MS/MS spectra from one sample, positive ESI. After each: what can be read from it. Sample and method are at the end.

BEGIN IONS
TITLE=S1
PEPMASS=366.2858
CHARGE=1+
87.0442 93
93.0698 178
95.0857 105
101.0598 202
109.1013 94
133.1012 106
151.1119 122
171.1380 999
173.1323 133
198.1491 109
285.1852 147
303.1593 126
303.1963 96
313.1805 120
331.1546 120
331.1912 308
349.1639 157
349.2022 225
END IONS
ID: By mass alone: 173.1323 C13H17+, 151.1119 C10H15O+, 133.1012 C10H13+, 109.1013 C8H13+, 101.0598 C5H9O2+, 95.0857 C7H11+, 93.0698 C7H9+, 87.0442 C4H7O2+. Eluted at 526 s.

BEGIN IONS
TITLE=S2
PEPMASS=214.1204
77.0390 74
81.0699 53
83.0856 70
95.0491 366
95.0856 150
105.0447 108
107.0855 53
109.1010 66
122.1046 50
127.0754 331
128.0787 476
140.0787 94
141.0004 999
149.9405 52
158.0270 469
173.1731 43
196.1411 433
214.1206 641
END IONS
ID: By mass alone: 127.0754 C7H11O2+, 109.1010 C8H13+, 107.0855 C8H11+, 95.0856 C7H11+, 95.0491 C6H7O+, 83.0856 C6H11+, 81.0699 C6H9+, 77.0390 C6H5+. Eluted at 526 s.

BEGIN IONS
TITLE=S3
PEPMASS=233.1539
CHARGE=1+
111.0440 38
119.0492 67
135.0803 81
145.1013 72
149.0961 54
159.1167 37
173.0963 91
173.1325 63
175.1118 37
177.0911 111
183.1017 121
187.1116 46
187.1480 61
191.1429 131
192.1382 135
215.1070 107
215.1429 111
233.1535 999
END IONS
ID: Ion formula C15H21O2+; adduct and structure open. Confidence 1.00. Eluted at 528 s.
Peak assignments: 111.0440 = C6H7O2+ loss of C9H14; 119.0492 = C8H7O+ loss of C7H14O; 135.0803 = C9H11O+ loss of C6H10O; 145.1013 = C11H13+ loss of C4H8O2; 149.0961 = C10H13O+ loss of C5H8O; 159.1167 = C12H15+ loss of C3H6O2; 173.0963 = C12H13O+ loss of C3H8O; 173.1325 = C13H17+ loss of C2H4O2; 175.1118 = C12H15O+ loss of C3H6O; 177.0911 = C11H13O2+ loss of C4H8; 187.1116 = C13H15O+ loss of C2H6O; 187.1480 = C14H19+ loss of CH2O2; 191.1429 = C13H19O+ loss of C2H2O; 215.1429 = C15H19O+ loss of H2O; 233.1535 = C15H21O2+ precursor

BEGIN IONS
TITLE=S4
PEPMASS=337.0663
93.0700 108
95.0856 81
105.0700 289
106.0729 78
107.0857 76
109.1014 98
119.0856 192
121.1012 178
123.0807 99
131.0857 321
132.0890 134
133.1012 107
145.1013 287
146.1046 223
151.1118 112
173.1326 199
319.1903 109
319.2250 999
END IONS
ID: By mass alone: 151.1118 C10H15O+, 133.1012 C10H13+, 131.0857 C10H11+, 123.0807 C8H11O+, 121.1012 C9H13+, 119.0856 C9H11+, 109.1014 C8H13+, 107.0857 C8H11+, 105.0700 C8H9+, 95.0856 C7H11+, 93.0700 C7H9+. Eluted at 529 s.

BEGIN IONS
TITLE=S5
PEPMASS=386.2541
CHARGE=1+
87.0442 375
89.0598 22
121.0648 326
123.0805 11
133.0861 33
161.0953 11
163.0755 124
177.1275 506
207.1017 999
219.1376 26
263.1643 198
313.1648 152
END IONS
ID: Likely Cc1cc(CCC(=O)OCCOCCOCCO)cc(C(C)(C)C)c1O (C20H32O6, [M+NH4]+). Likely class: Benzene and substituted derivatives. Confidence 0.80. Eluted at 530 s.
Peak assignments: 87.0442 = C4H7O2+; 121.0648 = C8H9O+; 163.0755 = C10H11O2+; 177.1275 = C12H17O+ (*Cc1cc(C)c(O)c(C(C)(C)C)c1); 207.1017 = C12H15O3+ loss of C8H21NO3; 313.1648 = C16H25O6+ (*c1cc(CCC(=O)OCCOCCOCCO)cc(C)c1O)
Ranked candidates for C20H32O6 [M+NH4]+: Cc1cc(CCC(=O)OCCOCCOCCO)cc(C(C)(C)C)c1O, p=0.80; none of these, p=0.20

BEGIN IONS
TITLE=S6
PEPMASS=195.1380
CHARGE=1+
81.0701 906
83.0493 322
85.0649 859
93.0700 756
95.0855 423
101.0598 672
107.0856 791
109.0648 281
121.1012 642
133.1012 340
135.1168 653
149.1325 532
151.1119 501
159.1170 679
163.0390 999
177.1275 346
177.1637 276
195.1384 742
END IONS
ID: Ion formula C12H19O2+; adduct and structure open. Confidence 1.00. Eluted at 530 s.
Peak assignments: 81.0701 = C6H9+ loss of C6H10O2; 83.0493 = C5H7O+ loss of C7H12O; 85.0649 = C5H9O+ loss of C7H10O; 93.0700 = C7H9+ loss of C5H10O2; 95.0855 = C7H11+ loss of C5H8O2; 101.0598 = C5H9O2+ loss of C7H10; 107.0856 = C8H11+ loss of C4H8O2; 109.0648 = C7H9O+ loss of C5H10O; 121.1012 = C9H13+ loss of C3H6O2; 133.1012 = C10H13+ loss of C2H6O2; 135.1168 = C10H15+ loss of C2H4O2; 149.1325 = C11H17+ loss of CH2O2; 151.1119 = C10H15O+ loss of C2H4O; 159.1170 = C12H15+ loss of 2 H2O; 177.1275 = C12H17O+ loss of H2O; 195.1384 = C12H19O2+ precursor

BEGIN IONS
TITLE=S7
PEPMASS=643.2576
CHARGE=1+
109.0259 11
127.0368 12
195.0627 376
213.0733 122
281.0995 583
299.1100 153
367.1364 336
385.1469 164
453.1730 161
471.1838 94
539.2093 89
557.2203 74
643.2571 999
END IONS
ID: Likely CC(O)CC(=O)OC(C)CC(=O)OC(C)CC(=O)OC(C)CC(=O)OC(C)CC(=O)OC(C)CC(=O)OC(C)CC(=O)O (C28H44O15, [M+Na]+). Likely class: Carboxylic acids and derivatives. Confidence 0.80. Eluted at 530 s.
Peak assignments: 195.0627 = C8H12NaO4+; 213.0733 = C8H14NaO5+; 281.0995 = C12H18NaO6+; 299.1100 = C12H20NaO7+; 367.1364 = C16H24NaO8+; 385.1469 = C16H26NaO9+; 453.1730 = C20H30NaO10+ loss of C8H14O5; 471.1838 = C20H32NaO11+ loss of C8H12O4; 539.2093 = C24H36NaO12+ loss of C4H8O3; 557.2203 = C24H38NaO13+ loss of C4H6O2; 643.2571 = C28H44NaO15+ precursor
Ranked candidates for C28H44O15 [M+Na]+: CC(O)CC(=O)OC(C)CC(=O)OC(C)CC(=O)OC(C)CC(=O)OC(C)CC(=O)OC(C)CC(=O)OC(C)CC(=O)O, p=0.80; none of these, p=0.20

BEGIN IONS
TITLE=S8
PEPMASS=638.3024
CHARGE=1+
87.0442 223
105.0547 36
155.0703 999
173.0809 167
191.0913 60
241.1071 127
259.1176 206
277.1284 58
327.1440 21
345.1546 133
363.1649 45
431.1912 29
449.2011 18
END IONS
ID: Likely CC(O)CC(=O)OC(C)CC(=O)OC(C)CC(=O)OC(C)CC(=O)OC(C)CC(=O)OC(C)CC(=O)OC(C)CC(=O)O (C28H44O15, [M+NH4]+). Likely class: Carboxylic acids and derivatives. Confidence 0.75. Eluted at 531 s.
Peak assignments: 87.0442 = C4H7O2+; 155.0703 = C8H11O3+; 173.0809 = C8H13O4+; 191.0913 = C8H15O5+; 241.1071 = C12H17O5+; 259.1176 = C12H19O6+; 277.1284 = C12H21O7+; 345.1546 = C16H25O8+; 363.1649 = C16H27O9+
Ranked candidates for C28H44O15 [M+NH4]+: CC(O)CC(=O)OC(C)CC(=O)OC(C)CC(=O)OC(C)CC(=O)OC(C)CC(=O)OC(C)CC(=O)OC(C)CC(=O)O, p=0.75; none of these, p=0.25

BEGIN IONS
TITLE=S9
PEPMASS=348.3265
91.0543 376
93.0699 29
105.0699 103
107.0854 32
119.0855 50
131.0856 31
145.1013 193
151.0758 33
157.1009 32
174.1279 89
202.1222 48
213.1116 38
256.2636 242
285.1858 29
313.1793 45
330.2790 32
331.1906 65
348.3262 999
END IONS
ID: C23H42NO+; most likely C23H42NO as [M]+. No structure assigned. Confidence 0.81. Eluted at 533 s.
Peak assignments: 91.0543 = C7H7+; 93.0699 = C7H9+; 105.0699 = C8H9+; 107.0854 = C8H11+; 119.0855 = C9H11+; 131.0856 = C10H11+; 145.1013 = C11H13+; 157.1009 = C12H13+ loss of C11H29NO; 174.1279 = C12H16N+ loss of C11H26O; 256.2636 = C16H34NO+ loss of C7H8; 348.3262 = C23H42NO+ precursor
Ranked candidates for C23H42NO [M]+: C[N+](C)(CCCCCCCCCCCCCCO)Cc1ccccc1 (in silico), p=0.22; none of these, p=0.78

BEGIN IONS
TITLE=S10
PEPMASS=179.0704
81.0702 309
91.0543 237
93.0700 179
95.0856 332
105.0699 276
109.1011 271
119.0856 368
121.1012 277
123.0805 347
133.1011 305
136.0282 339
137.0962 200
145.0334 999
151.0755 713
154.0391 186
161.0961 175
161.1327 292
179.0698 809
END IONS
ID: Ion formula C10H11O3+; adduct and structure open. Confidence 1.00. Eluted at 533 s.
Peak assignments: 81.0702 = C6H9+ loss of C4H2O3; 91.0543 = C7H7+ loss of C3H4O3; 93.0700 = C7H9+ loss of C3H2O3; 95.0856 = C7H11+ loss of C3O3; 105.0699 = C8H9+ loss of C2H2O3; 123.0805 = C8H11O+ loss of C2O2; 151.0755 = C9H11O2+ loss of CO; 179.0698 = C10H11O3+ precursor

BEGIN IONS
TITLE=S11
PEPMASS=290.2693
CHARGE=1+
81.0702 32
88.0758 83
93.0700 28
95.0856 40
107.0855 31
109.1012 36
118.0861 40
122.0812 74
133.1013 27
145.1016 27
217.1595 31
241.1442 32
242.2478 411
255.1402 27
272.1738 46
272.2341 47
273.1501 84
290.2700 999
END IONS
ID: Best ion formula, uncertain: C16H36NO3+. Confidence 0.57. Eluted at 534 s.
Peak assignments: 81.0702 = C6H9+; 88.0758 = C4H10NO+; 93.0700 = C7H9+ loss of C9H27NO3; 95.0856 = C7H11+ loss of C9H25NO3; 107.0855 = C8H11+ loss of C8H25NO3; 109.1012 = C8H13+ loss of C8H23NO3; 118.0861 = C5H12NO2+ loss of C11H24O; 122.0812 = C4H12NO3+ loss of C12H24; 133.1013 = C10H13+ loss of C6H23NO3; 242.2478 = C15H32NO+ loss of CH4O2; 290.2700 = C16H36NO3+ precursor

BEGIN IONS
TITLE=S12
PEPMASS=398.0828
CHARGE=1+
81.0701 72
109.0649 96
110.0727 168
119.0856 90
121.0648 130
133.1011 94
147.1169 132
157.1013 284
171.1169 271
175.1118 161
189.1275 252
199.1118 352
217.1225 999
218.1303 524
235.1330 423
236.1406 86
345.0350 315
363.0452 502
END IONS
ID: Precursor loses H2O + NH3 to 363.0452. By mass alone: 171.1169 C13H15+, 157.1013 C12H13+, 147.1169 C11H15+, 133.1011 C10H13+, 121.0648 C8H9O+, 119.0856 C9H11+, 109.0649 C7H9O+, 81.0701 C6H9+. Candidate ion formulas, none certain: C17H21NO6PS+ 0.39; C18H21ClNO5S+ 0.18. Eluted at 536 s.

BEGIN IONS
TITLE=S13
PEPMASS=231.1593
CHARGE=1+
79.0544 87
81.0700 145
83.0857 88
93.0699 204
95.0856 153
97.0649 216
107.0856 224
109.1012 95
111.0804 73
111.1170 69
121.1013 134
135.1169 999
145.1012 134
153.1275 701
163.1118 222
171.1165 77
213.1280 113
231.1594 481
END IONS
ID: Tentatively 11-methoxy-11-oxoundecanoic acid, COC(=O)CCCCCCCCCC(=O)O or a related isomer (C12H22O4, [M+H]+). Confidence 0.51. Eluted at 537 s.
Peak assignments: 79.0544 = C6H7+ loss of C6H16O4; 81.0700 = C6H9+ loss of C6H14O4; 83.0857 = C6H11+ loss of C6H12O4; 93.0699 = C7H9+ loss of C5H14O4; 95.0856 = C7H11+ loss of C5H12O4; 97.0649 = C6H9O+ loss of C6H14O3; 107.0856 = C8H11+ loss of C4H12O4; 109.1012 = C8H13+ loss of C4H10O4; 111.0804 = C7H11O+ loss of C5H12O3; 111.1170 = C8H15+ loss of C4H8O4; 121.1013 = C9H13+ loss of C3H10O4; 135.1169 = C10H15+ loss of C2H8O4; 145.1012 = C11H13+ loss of CH10O4; 153.1275 = C10H17O+ loss of C2H6O3; 163.1118 = C11H15O+ loss of CH8O3; 231.1594 = C12H23O4+ precursor
Ranked candidates for C12H22O4 [M+H]+: 11-methoxy-11-oxoundecanoic acid, COC(=O)CCCCCCCCCC(=O)O, p=0.22; Dodecanedioic acid, O=C(O)CCCCCCCCCCC(=O)O, p=0.13; none of these, p=0.65

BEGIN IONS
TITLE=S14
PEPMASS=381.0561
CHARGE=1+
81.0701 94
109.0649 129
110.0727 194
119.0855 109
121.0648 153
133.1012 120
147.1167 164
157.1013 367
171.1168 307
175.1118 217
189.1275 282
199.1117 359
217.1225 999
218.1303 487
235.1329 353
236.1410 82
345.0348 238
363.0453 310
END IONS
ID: Precursor loses H2O to 363.0453, 2 H2O to 345.0348. By mass alone: 171.1168 C13H15+, 157.1013 C12H13+, 147.1167 C11H15+, 133.1012 C10H13+, 121.0648 C8H9O+, 119.0855 C9H11+, 109.0649 C7H9O+, 81.0701 C6H9+. Candidate ion formulas, none certain: C15H18BrN4O3+ 0.18; C18H18ClO5S+ 0.16. Eluted at 538 s.

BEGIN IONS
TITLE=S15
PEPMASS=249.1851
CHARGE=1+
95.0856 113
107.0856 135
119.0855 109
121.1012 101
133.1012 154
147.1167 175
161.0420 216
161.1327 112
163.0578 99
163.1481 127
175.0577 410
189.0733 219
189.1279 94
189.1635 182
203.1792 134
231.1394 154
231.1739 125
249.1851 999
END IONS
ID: Ion formula C16H25O2+; adduct and structure open. Confidence 1.00. Eluted at 539 s.
Peak assignments: 95.0856 = C7H11+ loss of C9H14O2; 107.0856 = C8H11+ loss of C8H14O2; 119.0855 = C9H11+ loss of C7H14O2; 121.1012 = C9H13+ loss of C7H12O2; 133.1012 = C10H13+ loss of C6H12O2; 147.1167 = C11H15+ loss of C5H10O2; 161.1327 = C12H17+ loss of C4H8O2; 163.1481 = C12H19+ loss of C4H6O2; 189.1279 = C13H17O+ loss of C3H8O; 189.1635 = C14H21+ loss of C2H4O2; 203.1792 = C15H23+ loss of CH2O2; 231.1739 = C16H23O+ loss of H2O; 249.1851 = C16H25O2+ precursor

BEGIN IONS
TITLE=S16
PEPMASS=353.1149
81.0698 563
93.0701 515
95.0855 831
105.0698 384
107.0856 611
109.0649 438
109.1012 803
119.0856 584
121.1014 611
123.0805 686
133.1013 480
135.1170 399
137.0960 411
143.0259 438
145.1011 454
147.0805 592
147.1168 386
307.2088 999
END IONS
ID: Reads as calcium adduct ion (CaC15H23NO6+). This scan alone may not settle the call. Confidence 0.84. Eluted at 540 s.

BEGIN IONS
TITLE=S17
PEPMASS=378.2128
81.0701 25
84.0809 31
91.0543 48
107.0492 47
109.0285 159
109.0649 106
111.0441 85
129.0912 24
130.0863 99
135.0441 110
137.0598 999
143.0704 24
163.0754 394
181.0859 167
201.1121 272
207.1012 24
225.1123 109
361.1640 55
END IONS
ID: C17H32NO8+; most likely C17H28O8 as [M+NH4]+. No structure assigned. This scan alone may not settle the call. Confidence 0.84. Eluted at 554 s.
Peak assignments: 91.0543 = C7H7+; 107.0492 = C7H7O+; 109.0285 = C6H5O2+; 109.0649 = C7H9O+; 111.0441 = C6H7O2+; 135.0441 = C8H7O2+; 137.0598 = C8H9O2+; 163.0754 = C10H11O2+; 181.0859 = C10H13O3+ loss of C7H19NO5; 201.1121 = C10H17O4+ loss of C7H15NO4

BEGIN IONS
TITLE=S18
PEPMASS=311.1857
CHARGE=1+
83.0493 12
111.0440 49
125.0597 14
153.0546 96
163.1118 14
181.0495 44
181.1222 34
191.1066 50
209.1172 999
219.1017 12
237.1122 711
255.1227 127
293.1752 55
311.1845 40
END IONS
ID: C17H27O5+; most likely C17H26O5 as [M+H]+. No structure assigned. Confidence 0.83. Eluted at 555 s.
Peak assignments: 111.0440 = C6H7O2+; 153.0546 = C8H9O3+ loss of C9H18O2; 181.0495 = C9H9O4+ loss of C8H18O; 191.1066 = C12H15O2+ loss of C5H12O3; 209.1172 = C12H17O3+ loss of C5H10O2; 237.1122 = C13H17O4+ loss of C4H10O; 255.1227 = C13H19O5+ loss of C4H8; 293.1752 = C17H25O4+ loss of H2O; 311.1845 = C17H27O5+ precursor

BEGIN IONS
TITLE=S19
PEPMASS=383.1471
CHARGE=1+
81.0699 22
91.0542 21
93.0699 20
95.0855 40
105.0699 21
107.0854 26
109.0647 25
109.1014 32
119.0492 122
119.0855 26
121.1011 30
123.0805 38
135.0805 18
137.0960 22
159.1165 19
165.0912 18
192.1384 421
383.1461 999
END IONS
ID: Ion formula C20H24NaO6+; adduct and structure open. Another ion of the same compound would help confirm this. Eluted at 555 s.

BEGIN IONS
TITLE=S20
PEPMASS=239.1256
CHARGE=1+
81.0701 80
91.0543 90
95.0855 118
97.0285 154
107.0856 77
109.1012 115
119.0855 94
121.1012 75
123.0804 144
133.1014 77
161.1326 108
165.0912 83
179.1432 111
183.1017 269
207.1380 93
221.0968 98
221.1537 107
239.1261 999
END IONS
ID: C11H20NaO4+; most likely C11H20O4 as [M+Na]+. No structure assigned. This scan alone may not settle the call. Confidence 0.75. Eluted at 556 s.
Peak assignments: 81.0701 = C6H9+ loss of C5H11NaO4; 91.0543 = C7H7+ loss of C4H13NaO4; 95.0855 = C7H11+ loss of C4H9NaO4; 97.0285 = C5H5O2+ loss of C6H15NaO2; 107.0856 = C8H11+ loss of C3H9NaO4; 109.1012 = C8H13+ loss of C3H7NaO4; 119.0855 = C9H11+ loss of C2H9NaO4; 121.1012 = C9H13+ loss of C2H7NaO4; 123.0804 = C8H11O+ loss of C3H9NaO3; 133.1014 = C10H13+ loss of CH7NaO4; 165.0912 = C10H13O2+ loss of CH7NaO2; 183.1017 = C10H15O3+ loss of CH5NaO; 239.1261 = C11H20NaO4+ precursor

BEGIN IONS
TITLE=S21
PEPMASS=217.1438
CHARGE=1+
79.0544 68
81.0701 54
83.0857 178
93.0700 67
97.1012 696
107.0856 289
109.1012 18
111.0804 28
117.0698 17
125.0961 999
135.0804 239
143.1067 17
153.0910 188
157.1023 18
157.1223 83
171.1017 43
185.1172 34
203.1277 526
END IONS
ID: Likely Dimethyl azelate, COC(=O)CCCCCCCC(=O)OC (C11H20O4, [M+H]+). Likely class: Fatty Acyls. Confidence 0.71. Eluted at 557 s.
Peak assignments: 79.0544 = C6H7+ loss of C5H14O4; 81.0701 = C6H9+ loss of C5H12O4; 83.0857 = C6H11+ loss of C5H10O4; 93.0700 = C7H9+ loss of C4H12O4; 97.1012 = C7H13+ loss of C4H8O4; 107.0856 = C8H11+ loss of C3H10O4; 125.0961 = C8H13O+ loss of C3H8O3; 135.0804 = C9H11O+ loss of C2H10O3; 153.0910 = C9H13O2+ loss of C2H8O2; 157.1223 = C9H17O2+ (*CCCCCCCC(=O)OC); 171.1017 = C9H15O3+ loss of C2H6O; 203.1277 = C10H19O4+ loss of CH2
Ranked candidates for C11H20O4 [M+H]+: Dimethyl azelate, COC(=O)CCCCCCCC(=O)OC, p=0.71; 10-Methoxy-10-oxodecanoic acid, COC(=O)CCCCCCCCC(=O)O, p=0.04; none of these, p=0.25

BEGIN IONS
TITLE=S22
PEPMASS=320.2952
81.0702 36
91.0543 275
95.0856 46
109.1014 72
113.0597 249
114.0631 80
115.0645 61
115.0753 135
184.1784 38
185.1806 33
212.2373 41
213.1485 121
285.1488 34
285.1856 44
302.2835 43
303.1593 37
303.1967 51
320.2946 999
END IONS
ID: Tentatively benzyl-(2-hydroxydodecyl)-dimethylazanium, CCCCCCCCCCC(O)C[N+](C)(C)Cc1ccccc1 or a related isomer (C21H38NO, [M]+). Eluted at 559 s.

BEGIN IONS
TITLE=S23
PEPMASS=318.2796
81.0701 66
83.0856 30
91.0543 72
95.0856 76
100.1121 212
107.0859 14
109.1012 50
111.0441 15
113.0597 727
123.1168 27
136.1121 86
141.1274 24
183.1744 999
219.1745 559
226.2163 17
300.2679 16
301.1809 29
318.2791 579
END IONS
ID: Best ion formula, uncertain: C21H36NO+. Confidence 0.85. Eluted at 560 s.
Peak assignments: 81.0701 = C6H9+; 91.0543 = C7H7+; 95.0856 = C7H11+; 100.1121 = C6H14N+; 109.1012 = C8H13+; 136.1121 = C9H14N+ loss of C12H22O; 183.1744 = C12H23O+ loss of C9H13N; 219.1745 = C15H23O+ loss of C6H13N; 318.2791 = C21H36NO+ precursor

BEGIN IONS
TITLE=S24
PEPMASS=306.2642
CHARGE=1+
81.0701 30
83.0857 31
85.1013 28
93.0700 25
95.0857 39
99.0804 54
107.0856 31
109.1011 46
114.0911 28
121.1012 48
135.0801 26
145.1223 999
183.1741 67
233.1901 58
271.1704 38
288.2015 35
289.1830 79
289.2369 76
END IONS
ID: Best ion formula, uncertain: C16H36NO4+. Confidence 0.78. Eluted at 562 s.
Peak assignments: 99.0804 = C6H11O+; 109.1011 = C8H13+ loss of C8H23NO4; 121.1012 = C9H13+ loss of C7H23NO4; 145.1223 = C8H17O2+ loss of C8H19NO2; 289.2369 = C16H33O4+ loss of NH3

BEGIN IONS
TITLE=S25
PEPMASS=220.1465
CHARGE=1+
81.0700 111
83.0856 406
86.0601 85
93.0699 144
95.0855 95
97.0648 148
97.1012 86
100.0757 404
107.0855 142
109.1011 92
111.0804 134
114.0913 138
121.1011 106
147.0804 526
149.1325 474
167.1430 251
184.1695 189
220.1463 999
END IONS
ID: Tentatively 11-chloroundecanamide, NC(=O)CCCCCCCCCCCl or a related isomer (C11H22ClNO, [M+H]+). Confidence 0.55. Eluted at 563 s.
Peak assignments: 81.0700 = C6H9+ loss of C5H14ClNO; 83.0856 = C6H11+ loss of C5H12ClNO; 86.0601 = C4H8NO+ loss of C7H15Cl; 93.0699 = C7H9+ loss of C4H14ClNO; 95.0855 = C7H11+ loss of C4H12ClNO; 97.0648 = C6H9O+ loss of C5H14ClN; 97.1012 = C7H13+ loss of C4H10ClNO; 100.0757 = C5H10NO+ loss of C6H13Cl; 107.0855 = C8H11+ loss of C3H12ClNO; 109.1011 = C8H13+ loss of C3H10ClNO; 111.0804 = C7H11O+ loss of C4H12ClN; 114.0913 = C6H12NO+ loss of C5H11Cl; 184.1695 = C11H22NO+ loss of HCl; 220.1463 = C11H23ClNO+ precursor
Ranked candidates for C11H22ClNO [M+H]+: 11-chloroundecanamide, NC(=O)CCCCCCCCCCCl, p=0.55; none of these, p=0.45

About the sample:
Source given for the study: environmental samples
Instrument: Q Exactive
Preparation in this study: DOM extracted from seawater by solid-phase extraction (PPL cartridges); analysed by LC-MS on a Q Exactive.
Method: Q Exactive LC-MS
Setting: coral reef
Material: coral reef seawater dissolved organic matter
Extract: solid-phase extraction (PPL)
Study: DOM - Curacao Coral Reef
Keywords: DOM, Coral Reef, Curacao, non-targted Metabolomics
